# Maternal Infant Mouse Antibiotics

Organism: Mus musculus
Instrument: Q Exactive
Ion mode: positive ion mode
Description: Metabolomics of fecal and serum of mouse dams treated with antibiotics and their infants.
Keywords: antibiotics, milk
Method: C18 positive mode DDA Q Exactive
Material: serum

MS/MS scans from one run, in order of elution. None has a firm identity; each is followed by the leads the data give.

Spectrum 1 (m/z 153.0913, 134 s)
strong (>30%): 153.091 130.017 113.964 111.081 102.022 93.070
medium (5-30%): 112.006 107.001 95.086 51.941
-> The ion is C9H13O2+.

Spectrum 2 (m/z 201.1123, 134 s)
strong (>30%): 137.096 [C9H13O+] 131.974 119.086 [C9H11+]
medium (5-30%): 201.112 [C10H17O4+ (precursor)] 165.091 [C10H13O2+] 159.969 147.081 [C10H11O+] 115.979 109.101 [C8H13+] 95.086 [C7H11+]
-> Ion C10H17O4+, likely [M+H]+ of C10H16O4; structure open.
Chance of each structure: 2-(cyclohexylmethyl)propanedioic acid, O=C(O)C(CC1CCCCC1)C(=O)O as [M+H]+ (7%) | Hydroxysebacic acid, O=C(O)CCCCCCC(O)CC(=O)O as [M+H-H2O]+ (6%) | other (87%)

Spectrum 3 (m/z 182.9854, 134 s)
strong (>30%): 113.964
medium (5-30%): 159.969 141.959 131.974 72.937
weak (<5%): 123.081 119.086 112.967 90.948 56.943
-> Reads as inorganic or metal-containing ion.

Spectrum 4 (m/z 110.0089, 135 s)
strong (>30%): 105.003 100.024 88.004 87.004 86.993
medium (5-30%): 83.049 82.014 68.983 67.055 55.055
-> Probably not a sample metabolite as such: magnesium adduct ion, MgC3H4NO2+.

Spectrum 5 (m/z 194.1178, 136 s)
strong (>30%): 194.118 [C11H16NO2+ (precursor)] 135.044 [C8H7O2+]
medium (5-30%): 149.962 137.060 [C8H9O2+] 131.951 107.049 [C7H7O+] 89.060 58.066 [C3H8N+]
weak (<5%): 127.076 [C7H11O2+] 125.964
-> Best ion formula, uncertain: C11H16NO2+.
Chance of each structure for C11H16NO2 [M]+: (3-carboxyphenyl)methyl-trimethylazanium, C[N+](C)(C)Cc1cccc(C(=O)O)c1 (36%) | (4-carboxyphenyl)methyl-trimethylazanium, C[N+](C)(C)Cc1ccc(C(=O)O)cc1 (5%) | other (59%)

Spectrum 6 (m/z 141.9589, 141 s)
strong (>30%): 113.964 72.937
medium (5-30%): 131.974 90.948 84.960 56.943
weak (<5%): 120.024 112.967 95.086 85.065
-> Reads as inorganic or metal-containing ion.

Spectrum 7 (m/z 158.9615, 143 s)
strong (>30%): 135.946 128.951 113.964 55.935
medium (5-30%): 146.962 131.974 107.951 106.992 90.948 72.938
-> Reads as inorganic or metal-containing ion.

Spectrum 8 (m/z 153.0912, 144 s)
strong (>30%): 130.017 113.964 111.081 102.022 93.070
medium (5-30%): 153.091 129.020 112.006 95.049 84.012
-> Ion C9H13O2+, likely [M+H]+ of C9H12O2; structure open. Some main peaks are unassigned, so the spectrum may be mixed.

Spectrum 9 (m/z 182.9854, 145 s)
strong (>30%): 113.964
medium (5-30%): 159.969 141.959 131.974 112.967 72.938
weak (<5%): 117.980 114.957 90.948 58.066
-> Reads as inorganic or metal-containing ion.

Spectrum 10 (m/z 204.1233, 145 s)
strong (>30%): 187.097 [C9H15O4+] 169.086 [C9H13O3+] 158.118 [C8H16NO2+] 155.107 137.096 123.080 [C8H11O+] 119.086 109.101 [C8H13+] 109.065 [C7H9O+] 95.086 [C7H11+]
-> The ion is C9H18NO4+.

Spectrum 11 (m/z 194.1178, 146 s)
strong (>30%): 194.118 [C11H16NO2+ (precursor)] 135.044 [C8H7O2+]
medium (5-30%): 89.060 58.066 [C3H8N+]
weak (<5%): 149.962 137.060 [C8H9O2+] 136.048 131.951 126.128 113.940
-> Best ion formula, uncertain: C11H16NO2+.
Chance of each structure for C11H16NO2 [M]+: (3-carboxyphenyl)methyl-trimethylazanium, C[N+](C)(C)Cc1cccc(C(=O)O)c1 (36%) | (4-carboxyphenyl)methyl-trimethylazanium, C[N+](C)(C)Cc1ccc(C(=O)O)cc1 (5%) | other (59%)

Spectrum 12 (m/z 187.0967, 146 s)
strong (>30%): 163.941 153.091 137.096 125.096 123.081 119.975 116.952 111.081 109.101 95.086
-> Ion C9H15O4+, likely [M+H]+ of C9H14O4; structure open.

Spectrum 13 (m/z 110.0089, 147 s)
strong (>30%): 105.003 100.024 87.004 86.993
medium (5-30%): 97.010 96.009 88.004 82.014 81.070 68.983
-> Probably not a sample metabolite as such: magnesium adduct ion, MgC3H4NO2+.

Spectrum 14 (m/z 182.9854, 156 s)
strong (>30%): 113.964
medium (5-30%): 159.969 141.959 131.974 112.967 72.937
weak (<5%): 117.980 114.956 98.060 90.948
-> Reads as inorganic or metal-containing ion.

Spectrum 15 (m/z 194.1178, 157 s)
strong (>30%): 194.118 [C11H16NO2+ (precursor)] 135.044 [C8H7O2+]
medium (5-30%): 149.962 126.972 89.060 58.066 [C3H8N+]
weak (<5%): 172.978 149.060 [C9H9O2+] 135.117 [C10H15+] 83.930
-> Best ion formula, uncertain: C11H16NO2+.
Chance of each structure for C11H16NO2 [M]+: (3-carboxyphenyl)methyl-trimethylazanium, C[N+](C)(C)Cc1cccc(C(=O)O)c1 (36%) | (4-carboxyphenyl)methyl-trimethylazanium, C[N+](C)(C)Cc1ccc(C(=O)O)cc1 (5%) | other (59%)
